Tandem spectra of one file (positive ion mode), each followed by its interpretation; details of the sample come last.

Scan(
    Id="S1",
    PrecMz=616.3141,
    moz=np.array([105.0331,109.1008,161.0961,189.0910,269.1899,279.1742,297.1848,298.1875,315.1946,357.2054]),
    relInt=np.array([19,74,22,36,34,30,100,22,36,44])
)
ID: C33H46NO10+; most likely C33H42O10 as [M+NH4]+. No structure assigned. Confidence 0.89. RT 4.6 min.

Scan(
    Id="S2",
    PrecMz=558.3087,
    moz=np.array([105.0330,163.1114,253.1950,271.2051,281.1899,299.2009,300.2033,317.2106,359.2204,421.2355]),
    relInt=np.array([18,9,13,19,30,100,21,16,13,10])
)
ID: C31H44NO8+; most likely C31H40O8 as [M+NH4]+. No structure assigned. Confidence 0.88. RT 4.7 min.

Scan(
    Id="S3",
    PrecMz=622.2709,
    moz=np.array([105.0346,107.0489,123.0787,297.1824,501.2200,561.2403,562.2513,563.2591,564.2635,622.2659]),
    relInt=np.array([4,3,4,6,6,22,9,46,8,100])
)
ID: Losses from the precursor: C2H4O2 to 562.2513. Formula candidates: C27H44NO15+ 0.26. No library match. RT 4.7 min.

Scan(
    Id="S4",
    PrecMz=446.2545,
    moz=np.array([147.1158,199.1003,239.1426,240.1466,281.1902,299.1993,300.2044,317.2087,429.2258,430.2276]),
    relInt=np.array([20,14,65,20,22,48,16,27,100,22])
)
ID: Losses from the precursor: NH3 to 429.2258, C5H7NO3 to 317.2087. C25H36NO6+; most likely C25H32O6 as [M+NH4]+. No structure assigned. Confidence 0.77. RT 4.6 min.

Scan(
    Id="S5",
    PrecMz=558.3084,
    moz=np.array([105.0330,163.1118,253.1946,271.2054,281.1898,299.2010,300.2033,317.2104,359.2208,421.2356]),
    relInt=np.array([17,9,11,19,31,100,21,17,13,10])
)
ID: C31H44NO8+; most likely C31H40O8 as [M+NH4]+. No structure assigned. Confidence 0.89. RT 4.7 min.

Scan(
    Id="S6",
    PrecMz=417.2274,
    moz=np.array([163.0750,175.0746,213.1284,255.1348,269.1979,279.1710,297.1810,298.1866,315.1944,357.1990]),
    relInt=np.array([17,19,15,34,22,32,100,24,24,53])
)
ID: Tentative composition C24H33O6+. Confidence 0.58. RT 4.5 min.

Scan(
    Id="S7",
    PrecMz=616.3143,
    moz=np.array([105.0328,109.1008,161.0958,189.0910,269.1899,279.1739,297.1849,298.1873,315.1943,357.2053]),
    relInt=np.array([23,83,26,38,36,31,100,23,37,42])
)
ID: C33H46NO10+; most likely C33H42O10 as [M+NH4]+. No structure assigned. Confidence 0.89. RT 4.6 min.

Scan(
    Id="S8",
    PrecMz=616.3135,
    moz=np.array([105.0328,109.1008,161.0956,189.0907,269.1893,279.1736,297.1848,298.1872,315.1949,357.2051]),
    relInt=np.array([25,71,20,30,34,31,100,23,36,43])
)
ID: C33H46NO10+; most likely C33H42O10 as [M+NH4]+. No structure assigned. Confidence 0.89. RT 4.5 min.

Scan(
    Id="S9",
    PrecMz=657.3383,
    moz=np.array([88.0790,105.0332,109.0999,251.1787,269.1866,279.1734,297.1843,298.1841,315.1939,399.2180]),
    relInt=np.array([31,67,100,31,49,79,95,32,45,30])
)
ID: Tentative composition C35H49N2O10+. This ion alone may not settle the call. Confidence 0.89. RT 4.5 min.

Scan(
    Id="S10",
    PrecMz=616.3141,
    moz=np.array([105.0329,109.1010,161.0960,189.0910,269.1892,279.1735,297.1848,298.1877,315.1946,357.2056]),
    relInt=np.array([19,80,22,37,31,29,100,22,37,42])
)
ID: C33H46NO10+; most likely C33H42O10 as [M+NH4]+. No structure assigned. Confidence 0.89. RT 4.6 min.

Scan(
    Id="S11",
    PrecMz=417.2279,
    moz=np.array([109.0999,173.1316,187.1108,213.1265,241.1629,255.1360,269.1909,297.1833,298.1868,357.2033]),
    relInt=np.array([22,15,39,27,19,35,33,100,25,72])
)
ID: Losses from the precursor: C2H4O2 to 357.2033. C24H33O6+; most likely C24H32O6 as [M+H]+. No structure assigned. Confidence 0.81. RT 4.7 min.

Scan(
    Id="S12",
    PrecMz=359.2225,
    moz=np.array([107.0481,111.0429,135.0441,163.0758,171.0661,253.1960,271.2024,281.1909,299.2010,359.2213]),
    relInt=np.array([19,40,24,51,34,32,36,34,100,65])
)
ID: Losses from the precursor: C2H4O2 to 299.2010. Tentative composition C22H31O4+. Confidence 0.85. RT 4.6 min.

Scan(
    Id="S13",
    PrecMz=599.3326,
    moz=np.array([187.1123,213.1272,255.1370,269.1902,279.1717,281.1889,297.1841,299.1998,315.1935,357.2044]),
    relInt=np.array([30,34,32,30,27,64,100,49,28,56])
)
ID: Tentative composition C33H47N2O8+. This ion alone may not settle the call. Confidence 0.87. RT 4.7 min.

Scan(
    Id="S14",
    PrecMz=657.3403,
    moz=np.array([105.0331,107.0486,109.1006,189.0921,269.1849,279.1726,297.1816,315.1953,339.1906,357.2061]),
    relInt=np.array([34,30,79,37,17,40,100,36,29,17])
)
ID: Tentative composition C35H49N2O10+. This ion alone may not settle the call. Confidence 0.88. RT 4.5 min.

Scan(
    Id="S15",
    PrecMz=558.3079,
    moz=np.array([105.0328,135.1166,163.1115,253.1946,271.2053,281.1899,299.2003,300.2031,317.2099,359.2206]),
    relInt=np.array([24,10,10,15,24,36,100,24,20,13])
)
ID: C31H44NO8+; most likely C31H40O8 as [M+NH4]+. No structure assigned. Confidence 0.89. RT 4.7 min.

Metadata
Organism or sample type: Euphorbia weberbaueri
Mass spectrometer: Maxis II q-TOF
Study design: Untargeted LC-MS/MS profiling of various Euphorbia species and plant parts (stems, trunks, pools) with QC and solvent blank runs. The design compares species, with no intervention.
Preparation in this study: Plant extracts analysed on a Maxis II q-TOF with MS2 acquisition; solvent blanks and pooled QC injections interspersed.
Study: Various plant parts
Accession: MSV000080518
